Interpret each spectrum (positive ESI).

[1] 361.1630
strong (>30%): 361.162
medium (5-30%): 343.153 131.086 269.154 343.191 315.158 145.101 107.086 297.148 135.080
Precursor loses H2O to 343.153, CH2O2 to 315.158, CH2O2 + H2O to 297.148. Small ions: 131.086 C10H11+, 107.086 C8H11+. Tentative formulas, best first: C19H22N4NaO2+ (90% of fragment height). RT = 374 s

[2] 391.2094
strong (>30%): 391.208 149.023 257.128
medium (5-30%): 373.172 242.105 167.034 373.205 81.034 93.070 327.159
Small ions: 93.070 C7H9+, 81.034 C5H5O+. RT = 374 s

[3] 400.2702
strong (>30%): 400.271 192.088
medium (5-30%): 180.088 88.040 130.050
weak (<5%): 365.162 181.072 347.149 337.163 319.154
Small ions: 130.050 C5H8NO3+, 88.040 C3H6NO2+. RT = 375 s

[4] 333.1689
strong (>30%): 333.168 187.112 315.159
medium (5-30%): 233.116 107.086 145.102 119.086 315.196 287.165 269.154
Precursor loses H2O to 315.159, CH2O2 to 287.165, CH2O2 + H2O to 269.154, C6H10O4 to 187.112. Small ions: 119.086 C9H11+, 107.086 C8H11+. RT = 376 s

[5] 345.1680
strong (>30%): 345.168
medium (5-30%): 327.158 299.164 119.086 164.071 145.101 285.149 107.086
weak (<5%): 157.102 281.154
Precursor loses H2O to 327.158, CH2O2 to 299.164. Small ions: 157.102 C12H13+, 119.086 C9H11+, 107.086 C8H11+. RT = 377 s

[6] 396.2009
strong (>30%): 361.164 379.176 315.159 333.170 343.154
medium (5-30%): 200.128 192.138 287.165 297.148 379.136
Tentative composition C20H30NO7+. This ion alone may not settle the call. (p = 0.86). RT = 377 s.
Peak formulas, by exact mass: 379.176 C20H27O7+; 361.164 C20H25O6+; 343.154 C20H23O5+; 333.170 C19H25O5+; 315.159 C19H23O4+; 287.165 C18H23O3+; 200.128 C10H18NO3+; 192.138 C12H18NO+

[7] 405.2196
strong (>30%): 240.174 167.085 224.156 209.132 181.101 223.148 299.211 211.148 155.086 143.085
Small ions: 155.086 C12H11+, 143.085 C11H11+. Tentative formulas, best first: C22H33N2O3S+ (90% of fragment height). RT = 378 s

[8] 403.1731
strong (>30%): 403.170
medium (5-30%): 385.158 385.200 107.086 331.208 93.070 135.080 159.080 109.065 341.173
Small ions: 109.065 C7H9O+, 107.086 C8H11+, 93.070 C7H9+. RT = 379 s

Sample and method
Source given for the study: environmental samples
Instrument: Q Exactive
Preparation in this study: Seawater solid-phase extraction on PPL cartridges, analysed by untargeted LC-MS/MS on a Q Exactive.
Extract: PPL solid-phase extraction
Material: coastal sea water DOM
Title: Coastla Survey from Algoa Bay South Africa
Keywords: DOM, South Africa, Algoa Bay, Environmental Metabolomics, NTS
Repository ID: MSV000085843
